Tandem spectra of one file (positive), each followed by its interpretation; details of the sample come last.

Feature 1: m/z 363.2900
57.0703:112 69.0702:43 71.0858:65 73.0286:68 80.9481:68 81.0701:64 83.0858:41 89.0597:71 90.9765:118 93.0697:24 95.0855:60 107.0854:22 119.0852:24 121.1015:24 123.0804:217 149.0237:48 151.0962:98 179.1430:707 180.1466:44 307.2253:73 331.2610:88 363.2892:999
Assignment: [M+H]+ of C23H38O3; a weak lead is methyl 11-(3,4-dimethyl-5-pentylfuran-2-yl)undec-10-enoate, CCCCCc1oc(C=CCCCCCCCCC(=O)OC)c(C)c1C or something close to it. Class: Fatty Acyls. RT 325 s.
Structure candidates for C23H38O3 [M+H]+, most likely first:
  methyl 11-(3,4-dimethyl-5-pentylfuran-2-yl)undec-10-enoate, CCCCCc1oc(C=CCCCCCCCCC(=O)OC)c(C)c1C (0.33)
  not listed (0.67)
Assigned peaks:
  57.0703: C4H9+
  69.0702: C5H9+
  71.0858: C5H11+
  73.0286: C3H5O2+
  81.0701: C6H9+
  83.0858: C6H11+
  95.0855: C7H11+
  123.0804: C8H11O+
  179.1430: C12H19O+
  307.2253: C19H31O3+ (loss of C4H8)
  363.2892: C23H39O3+ precursor

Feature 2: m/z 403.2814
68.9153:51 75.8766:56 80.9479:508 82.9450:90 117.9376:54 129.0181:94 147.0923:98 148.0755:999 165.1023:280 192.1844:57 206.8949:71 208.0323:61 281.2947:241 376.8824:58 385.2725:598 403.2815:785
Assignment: Losses from the precursor: H2O to 385.2725. Fragments with one fitting formula: 165.1023 C9H13N2O+, 147.0923 C9H11N2+. Formula: undetermined. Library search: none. RT 328 s.

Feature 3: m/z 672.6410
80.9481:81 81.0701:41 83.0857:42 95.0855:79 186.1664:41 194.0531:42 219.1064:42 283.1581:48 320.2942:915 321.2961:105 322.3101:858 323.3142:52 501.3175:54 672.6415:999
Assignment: Fragments with one fitting formula: 95.0855 C7H11+. Ranked ion formulas (unconfirmed): C41H87NO3P+, score 0.19. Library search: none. RT 329 s.

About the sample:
Source given for the study: environmental samples
MS platform: Q Exactive
Study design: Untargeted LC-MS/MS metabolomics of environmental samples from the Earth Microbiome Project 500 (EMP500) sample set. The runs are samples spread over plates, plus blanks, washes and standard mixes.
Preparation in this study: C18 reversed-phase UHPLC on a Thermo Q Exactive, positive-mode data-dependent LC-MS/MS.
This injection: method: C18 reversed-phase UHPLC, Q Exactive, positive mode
Study: EMP 500 Metabolomics
MassIVE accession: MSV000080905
